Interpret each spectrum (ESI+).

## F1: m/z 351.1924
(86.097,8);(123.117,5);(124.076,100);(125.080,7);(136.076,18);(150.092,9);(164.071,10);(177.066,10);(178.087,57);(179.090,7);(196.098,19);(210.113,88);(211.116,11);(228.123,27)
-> Low-mass fragments fit 150.092 C9H12NO+, 136.076 C8H10NO+, 124.076 C7H10NO+, 123.117 C9H15+, 86.097 C5H12N+. Candidate ion formulas, none certain: C18H27N2O5+ (score 0.27, explains 89%). Observed at 2.7 min.

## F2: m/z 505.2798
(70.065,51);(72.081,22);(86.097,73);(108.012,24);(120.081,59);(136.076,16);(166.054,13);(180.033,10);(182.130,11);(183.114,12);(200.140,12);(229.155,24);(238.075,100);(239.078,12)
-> Low-mass fragments fit 136.076 C8H10NO+, 120.081 C8H10N+, 86.097 C5H12N+, 72.081 C4H10N+, 70.065 C4H8N+. Observed at 2.7 min.

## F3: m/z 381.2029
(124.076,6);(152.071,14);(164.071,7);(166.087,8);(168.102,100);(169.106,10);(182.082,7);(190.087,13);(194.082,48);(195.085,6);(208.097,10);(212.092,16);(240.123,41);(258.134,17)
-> Candidate ion formulas, none certain: C19H29N2O6+ (score 0.63, explains 89%). If right, neutral C19H28N2O6, [M+H]+. Assuming C19H29N2O6+: peaks explained: 258.134 C12H20NO5+, 240.123 C12H18NO4+, 212.092 C10H14NO4+, 208.097 C11H14NO3+, 194.082 C10H12NO3+, 190.087 C11H12NO2+, 182.082 C9H12NO3+, 168.102 C9H14NO2+, 166.087 C9H12NO2+, 164.071 C9H10NO2+, 152.071 C8H10NO2+, 124.076 C7H10NO+. Observed at 2.7 min.

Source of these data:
Species: Mus musculus
Mass spectrometer: Q Exactive
Run details: material: feces
Study: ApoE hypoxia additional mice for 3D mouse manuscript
